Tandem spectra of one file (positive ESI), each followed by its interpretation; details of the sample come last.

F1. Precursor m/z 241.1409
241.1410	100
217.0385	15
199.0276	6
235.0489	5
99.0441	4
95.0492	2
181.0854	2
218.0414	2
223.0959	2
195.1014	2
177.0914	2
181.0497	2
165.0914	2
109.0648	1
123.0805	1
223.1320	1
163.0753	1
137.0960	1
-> Best ion formula, uncertain: C11H22NaO4+. Another ion of the same compound would help confirm this. Elutes at 1.6 min.

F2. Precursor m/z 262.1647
221.0785	100
123.0804	83	C8H11O+
227.1275	52	C12H19O4+ loss of H2O + NH3
209.1174	48	C12H17O3+ loss of 2 H2O + NH3
181.1223	43	C11H17O2+ loss of CH7NO3
81.0701	37	C6H9+
245.1382	31	C12H21O5+ loss of NH3
151.0752	30	C9H11O2+
99.0441	28	C5H7O2+
141.0911	27	C8H13O2+
95.0855	26	C7H11+
167.1067	23	C10H15O2+ loss of C2H9NO3
163.1118	22	C11H15O+ loss of CH9NO4
95.0493	22	C6H7O+
169.0858	22	C9H13O3+ loss of C3H11NO2
243.1228	21
227.0926	21
197.1173	19	C11H17O3+ loss of CH7NO2
-> Likely formula C12H20O5 ([M+NH4]+, ion C12H24NO5+). Confidence 0.94. Elutes at 1.8 min.

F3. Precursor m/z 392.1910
213.1121	100	C11H17O4+
167.0703	61	C9H11O3+
149.0234	51	C8H5O3+
163.0754	38	C10H11O2+
195.1015	36	C11H15O3+
214.1155	14
107.0491	10	C7H7O+
137.0596	8	C8H9O2+
71.0858	7	C5H11+
168.0738	7
150.0268	7
167.0339	6	C8H7O4+
135.0802	6	C9H11O+
57.0704	5	C4H9+
164.0787	4
85.0286	4	C4H5O2+
149.0593	4
196.1050	3
-> [M+NH4]+ of C17H26O9; a weak lead is Dihydrosyringin, COc1cc(CCCO)cc(OC)c1OC1OC(CO)C(O)C(O)C1O or something close to it. Class: Organooxygen compounds. Confidence 0.62. Elutes at 1.7 min.
Structure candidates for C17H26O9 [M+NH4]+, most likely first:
  Dihydrosyringin, COc1cc(CCCO)cc(OC)c1OC1OC(CO)C(O)C(O)C1O, p=62%
  other, p=38%

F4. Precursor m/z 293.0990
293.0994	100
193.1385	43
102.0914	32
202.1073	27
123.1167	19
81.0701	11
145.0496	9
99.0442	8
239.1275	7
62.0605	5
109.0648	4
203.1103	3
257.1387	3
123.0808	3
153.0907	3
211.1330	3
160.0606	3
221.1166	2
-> Best ion formula, uncertain: C13H18NaO6+. Another ion of the same compound would help confirm this. Elutes at 1.7 min.

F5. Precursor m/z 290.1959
227.1281	100	C12H19O4+ loss of C2H9NO
209.1171	94	C12H17O3+ loss of C2H11NO2
139.0389	69	C7H7O3+
255.1225	64
125.0597	63	C7H9O2+
237.1125	56
195.1020	51	C11H15O3+ loss of C3H13NO2
290.1967	48	C14H28NO5+ (precursor)
99.0440	45	C5H7O2+
123.0437	38	C7H7O2+
90.9769	31
149.0965	30	C10H13O+
191.1073	28	C12H15O2+ loss of C2H13NO3
109.1014	26	C8H13+
123.0806	25	C8H11O+
127.0755	24	C7H11O2+
151.0755	23	C9H11O2+
109.0648	23	C7H9O+
-> Best ion formula, uncertain: C14H28NO5+. This scan alone may not settle the call. Confidence 0.74. Elutes at 1.7 min.

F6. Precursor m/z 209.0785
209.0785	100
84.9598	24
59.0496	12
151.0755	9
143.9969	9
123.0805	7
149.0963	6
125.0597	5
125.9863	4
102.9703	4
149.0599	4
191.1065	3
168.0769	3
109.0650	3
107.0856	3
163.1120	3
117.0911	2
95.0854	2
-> Best ion formula, uncertain: C9H14NaO4+. This spectrum alone may not be enough to confirm it. Elutes at 1.8 min.

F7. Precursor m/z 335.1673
303.1407	100	C12H24NaO7+ loss of CH4O
335.1685	51	C13H28NaO8+ (precursor)
304.1454	15
243.0175	13
167.0697	9	C9H11O3+
261.0280	8
168.0735	8
145.0861	7	C7H13O3+
137.0596	6	C8H9O2+
243.0418	6
184.9996	5
138.0630	5
253.1437	4
127.0755	4	C7H11O2+
99.0443	4	C5H7O2+
59.0497	3
95.0494	3
149.0597	2
-> Best ion formula, uncertain: C13H28NaO8+. Confidence 0.51. Elutes at 1.7 min.

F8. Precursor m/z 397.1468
397.1461	100	C17H26NaO9+ (precursor)
167.0703	41	C9H11O3+
235.0939	16	C11H16NaO4+
234.0862	14	C11H15NaO4+•
185.0419	5	C6H10NaO5+
345.1350	4
313.1070	2
236.0975	2
219.0630	2	C10H12NaO4+
140.0684	2
367.1346	1
191.0700	1
137.0595	1
333.1322	1
-> [M+Na]+ of C17H26O9; a weak lead is Dihydrosyringin, COc1cc(CCCO)cc(OC)c1OC1OC(CO)C(O)C(O)C1O or something close to it. Confidence 0.51. Elutes at 1.7 min.
Structure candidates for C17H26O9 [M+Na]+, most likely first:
  Dihydrosyringin, COc1cc(CCCO)cc(OC)c1OC1OC(CO)C(O)C(O)C1O, p=41%
  other, p=59%

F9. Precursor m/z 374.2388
87.0442	100	C4H7O2+
131.0703	26	C6H11O3+
219.1228	11
89.0598	10	C4H9O2+
113.0597	7	C6H9O2+
175.0964	6	C8H15O4+
307.1744	6	C14H27O7+ loss of CH9NO2
88.0475	5
73.0286	4
73.0651	3
133.0859	3
201.1115	3
117.0909	3
95.0492	3
69.0339	2
59.0496	2
97.0651	2
132.0737	2
-> Best ion formula, uncertain: C15H36NO9+. Confidence 0.66. Elutes at 1.8 min.
Structure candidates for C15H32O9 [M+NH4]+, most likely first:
  COC(O)COCCOCCOCCOCCOCCOCCO, p=41%
  other, p=59%

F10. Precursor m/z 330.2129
87.0442	100	C4H7O2+
175.0965	27	C8H15O4+
203.0590	15
263.1488	7	C12H23O6+ loss of CH9NO2
221.0701	7
131.0703	7	C6H11O3+
88.0475	4
89.0598	4
157.0859	3
73.0287	3
185.0489	3
201.0431	2
176.0999	2
59.0497	2
69.0338	1
95.0492	1
113.0597	1
-> Best ion formula, uncertain: C13H32NO8+. Another ion of the same compound would help confirm this. Confidence 0.87. Elutes at 1.7 min.

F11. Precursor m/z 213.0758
155.0703	100	C8H11O3+ loss of C2H2O2
163.0390	79	C9H7O3+ loss of CH6O2
167.0703	71	C9H11O3+ loss of CH2O2
140.0468	68	C7H8O3+•
107.0491	59	C7H7O+
135.0803	31	C9H11O+ loss of CH2O4
195.1015	27
135.0441	21	C8H7O2+ loss of C2H6O3
213.0759	18	C10H13O5+ (precursor)
163.0754	18
95.0492	17	C6H7O+
153.0910	14
99.0441	13	C5H7O2+
107.0855	13	C8H11+
93.0699	12	C7H9+
123.0441	11	C7H7O2+ loss of C3H6O3
109.0648	11	C7H9O+
195.0652	11	C10H11O4+ loss of H2O
-> Tentatively Danielone, COc1cc(C(=O)CO)cc(OC)c1O (C10H12O5, [M+H]+). Confidence 0.67. Elutes at 1.7 min.
Structure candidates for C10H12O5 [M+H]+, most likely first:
  Danielone, COc1cc(C(=O)CO)cc(OC)c1O, p=67%
  other, p=33%

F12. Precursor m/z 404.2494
87.0442	100	C4H7O2+
89.0598	18	C4H9O2+
131.0703	14	C6H11O3+
133.0859	13	C6H13O3+
113.0597	11	C6H9O2+
175.0965	9	C8H15O4+
123.1169	7	C9H15+
351.2021	5	C16H31O8+ loss of 2 H2O + NH3
73.0287	5	C3H5O2+
207.1378	5	C13H19O2+
88.0474	4
85.0286	4	C4H5O2+
157.0859	4
95.0491	3
73.0651	3
59.0496	3
69.0339	3
219.1233	2
-> Best ion formula, uncertain: C16H38NO10+. Another ion of the same compound would help confirm this. Confidence 0.80. Elutes at 1.8 min.

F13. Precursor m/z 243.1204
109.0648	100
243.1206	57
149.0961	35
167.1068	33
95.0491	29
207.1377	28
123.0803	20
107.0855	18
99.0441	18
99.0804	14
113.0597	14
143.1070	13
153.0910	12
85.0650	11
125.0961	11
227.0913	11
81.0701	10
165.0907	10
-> Ranked ion formulas (unconfirmed): C10H20NaO5+, score 0.14. Small ions: 143.1070 C8H15O2+, 107.0855 C8H11+, 81.0701 C6H9+. Elutes at 1.6 min.

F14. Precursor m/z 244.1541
95.0492	100	C6H7O+
123.0804	75	C8H11O+
167.1068	75	C10H15O2+ loss of C2H7NO2
209.1171	68	C12H17O3+ loss of H2O + NH3
149.0961	66	C10H13O+ loss of C2H9NO3
207.1379	58
81.0701	56	C6H9+
101.0598	55	C5H9O2+
153.0910	49	C9H13O2+ loss of C3H9NO2
99.0441	45	C5H7O2+
107.0855	39	C8H11+
109.0648	38	C7H9O+
191.1065	33	C12H15O2+ loss of 2 H2O + NH3
125.0961	30	C8H13O+
121.1010	26	C9H13+
179.1068	26	C11H15O2+ loss of CH7NO2
163.1118	25	C11H15O+ loss of CH7NO3
95.0855	25	C7H11+
-> Likely formula C12H18O4 ([M+NH4]+, ion C12H22NO4+). Confidence 0.86. Elutes at 1.8 min.

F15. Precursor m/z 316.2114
102.0913	100	C5H12NO+
316.2115	45	C16H30NO5+ (precursor)
149.0598	30	C9H9O2+
123.1168	23	C9H15+
194.0573	12
209.0808	8
197.0807	7
62.0605	6	C2H8NO+
81.0700	6	C6H9+
103.0946	6
105.0335	5	C7H5O+
115.0389	5	C5H7O3+
263.0909	5
150.0630	4
128.1069	4
167.0702	3
185.0807	3
182.0574	3
-> Likely formula C16H29NO5 ([M+H]+, ion C16H30NO5+). Class: Fatty Acyls. Confidence 0.87. Elutes at 1.7 min.
Structure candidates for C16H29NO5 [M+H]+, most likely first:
  COC(=O)CCC(=O)OCCN1C(C)(C)CC(O)CC1(C)C, p=21%
  COC(=O)CCC(=O)OC1CC(C)(C)N(CCO)C(C)(C)C1 (in silico), p=6%
  other, p=73%

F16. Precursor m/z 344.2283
89.0598	100	C4H9O2+
133.0859	68	C6H13O3+
163.0754	53	C10H11O2+
105.0335	39	C7H5O+
327.2010	32	C14H31O8+ loss of NH3
177.1121	18	C8H17O4+
107.0492	11	C7H7O+
87.0440	10	C4H7O2+
164.0795	9
181.0492	7
130.0863	5
328.2043	5
299.1159	5
134.0891	5
165.0909	4
283.1750	3
106.0368	2
317.1277	2
-> Likely heptaethylene glycol, OCCOCCOCCOCCOCCOCCOCCO (C14H30O8, [M+NH4]+). Class: Organooxygen compounds. Confidence 0.87. Elutes at 1.8 min.
Structure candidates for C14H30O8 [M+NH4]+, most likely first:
  heptaethylene glycol, OCCOCCOCCOCCOCCOCCOCCO, p=87%
  other, p=13%

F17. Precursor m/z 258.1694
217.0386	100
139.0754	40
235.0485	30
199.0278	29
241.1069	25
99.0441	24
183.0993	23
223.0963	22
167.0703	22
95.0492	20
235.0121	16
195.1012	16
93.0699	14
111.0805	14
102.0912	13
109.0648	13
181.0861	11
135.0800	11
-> Likely formula C13H20O4 ([M+NH4]+, ion C13H24NO4+). Elutes at 1.6 min.

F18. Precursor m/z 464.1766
127.0390	100	C6H7O3+
145.0496	76	C6H9O4+
103.0390	75	C4H7O3+
85.0286	58	C4H5O2+
163.0602	30	C6H11O5+
249.0754	24	C13H13O5+
97.0285	23	C5H5O2+
207.0652	20	C11H11O4+
109.0285	20	C6H5O2+
231.0653	18	C13H11O4+
99.0439	14	C5H7O2+
247.0819	13	C10H15O7+
187.0598	9	C8H11O5+
271.0797	7	C12H15O7+
169.0494	7	C8H9O4+
128.0423	6
447.3463	4
208.0688	4
-> [M+NH4]+ of C19H26O12; a weak lead is COc1cc(OC2OC(COC(=O)CC(C)(O)CC(=O)O)C(O)C(O)C2O)ccc1O or something close to it. Confidence 0.51. Elutes at 1.7 min.
Structure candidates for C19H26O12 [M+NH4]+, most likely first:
  COc1cc(OC2OC(COC(=O)CC(C)(O)CC(=O)O)C(O)C(O)C2O)ccc1O, p=28%
  other, p=72%

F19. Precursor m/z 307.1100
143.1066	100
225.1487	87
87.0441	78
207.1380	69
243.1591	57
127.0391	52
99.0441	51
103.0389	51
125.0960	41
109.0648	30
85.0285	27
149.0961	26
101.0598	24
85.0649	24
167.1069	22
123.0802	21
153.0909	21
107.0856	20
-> Small ions: 107.0856 C8H11+, 103.0389 C4H7O3+, 87.0441 C4H7O2+, 85.0285 C4H5O2+. Elutes at 1.7 min.

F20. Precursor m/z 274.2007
153.0910	100
211.1329	67	C12H19O3+ loss of C2H9NO
95.0491	60	C6H7O+
99.0441	41	C5H7O2+
274.2012	39	C14H28NO4+ (precursor)
109.0649	24	C7H9O+
193.1224	21	C12H17O2+ loss of C2H11NO2
169.1228	17	C10H17O2+
232.9282	15
74.0967	14
93.0699	12	C7H9+
123.0805	12	C8H11O+
151.1115	12
239.1276	12
221.1174	11
111.0802	11	C7H11O+
101.0598	11	C5H9O2+
195.1010	11
-> Best ion formula, uncertain: C14H28NO4+. Confidence 0.69. Elutes at 1.7 min.

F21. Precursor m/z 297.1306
297.1308	100	C13H22NaO6+ (precursor)
155.0314	13	C5H8NaO4+
232.9281	8
165.0886	7	C8H14NaO2+
103.0389	5	C4H7O3+
87.0442	5	C4H7O2+
279.1205	4	C13H20NaO5+ loss of H2O
89.0599	4	C4H9O2+
181.0839	4	C8H14NaO3+
250.9396	4
239.0889	3	C10H16NaO5+ loss of C3H6O
151.0389	3	C8H7O3+
181.0498	2
139.0369	2	C5H8NaO3+
99.0441	2	C5H7O2+
133.0858	2	C6H13O3+
95.0493	2	C6H7O+
131.0705	2	C6H11O3+
-> Likely formula C13H22O6 ([M+Na]+, ion C13H22NaO6+). Confidence 0.77. Elutes at 1.8 min.

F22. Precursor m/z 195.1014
195.1016	100	C11H15O3+ (precursor)
107.0492	72	C7H7O+ loss of C4H8O2
135.0804	54	C9H11O+ loss of C2H4O2
163.0755	54	C10H11O2+ loss of CH4O
167.0702	49	C9H11O3+ loss of C2H4
89.0598	46
152.0594	38
143.0542	38
107.0855	25	C8H11+ loss of C3H4O3
93.0699	19	C7H9+
149.0963	19	C10H13O+ loss of CH2O2
113.9637	19
135.0443	18	C8H7O2+ loss of C3H8O
109.0648	17	C7H9O+ loss of C4H6O2
69.0338	14	C4H5O+
81.0701	14	C6H9+
137.0961	13	C9H13O+ loss of C2H2O2
136.0840	12
-> Likely formula C11H14O3 ([M+H]+, ion C11H15O3+). Confidence 0.81. Elutes at 1.8 min.

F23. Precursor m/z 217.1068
183.1016	100
99.0441	35	C5H7O2+
143.0703	34	C7H11O3+ loss of C3H6O2
165.0912	28
199.0964	23	C10H15O4+ loss of H2O
217.1065	22	C10H17O5+ (precursor)
181.0860	20	C10H13O3+ loss of 2 H2O
69.0702	15	C5H9+
155.1067	14	C9H15O2+ loss of CH2O3
97.0648	13	C6H9O+
123.0804	12	C8H11O+ loss of C2H6O4
111.0806	11	C7H11O+
127.0753	9	C7H11O2+ loss of C3H6O3
125.0598	9	C7H9O2+ loss of C3H8O3
137.0961	8	C9H13O+ loss of CH4O4
93.0699	8	C7H9+
95.0490	8	C6H7O+
139.0754	7	C8H11O2+ loss of C2H6O3
-> Likely formula C10H16O5 ([M+H]+, ion C10H17O5+). This scan alone may not settle the call. Confidence 0.76. Elutes at 1.7 min.

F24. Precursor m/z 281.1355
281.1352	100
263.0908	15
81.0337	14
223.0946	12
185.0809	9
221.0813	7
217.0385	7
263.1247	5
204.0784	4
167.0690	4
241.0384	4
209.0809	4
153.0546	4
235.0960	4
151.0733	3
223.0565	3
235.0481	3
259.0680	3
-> Likely formula C13H22O5 ([M+Na]+, ion C13H22NaO5+). Elutes at 1.7 min.

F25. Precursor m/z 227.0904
167.0703	100	C9H11O3+ loss of C2H4O2
227.0902	89	C11H15O5+ (precursor)
125.0597	66	C7H9O2+
209.0811	45	C11H13O4+ loss of H2O
178.0626	42	C10H10O3+•
191.1067	33
109.1013	31	C8H13+
163.1118	28
209.1170	25
181.0860	22	C10H13O3+ loss of CH2O2
167.1068	22
121.1012	21	C9H13+
139.0753	19	C8H11O2+ loss of C3H4O3
149.0961	18	C10H13O+ loss of CH2O4
107.0855	17	C8H11+
123.0804	16	C8H11O+
109.0649	15	C7H9O+
166.0623	15	C9H10O3+•
-> Likely formula C11H14O5 ([M+H]+, ion C11H15O5+). Confidence 0.84. Elutes at 1.7 min.

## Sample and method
Source: Homo sapiens
Instrument: Q Exactive
Study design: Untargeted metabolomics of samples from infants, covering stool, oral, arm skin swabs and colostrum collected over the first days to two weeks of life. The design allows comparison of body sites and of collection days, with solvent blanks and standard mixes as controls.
This injection: method: C18 reverse phase, positive ESI, Q Exactive; time: day 3; extract: ethanol-water (9:1); material: arm skin swab
MassIVE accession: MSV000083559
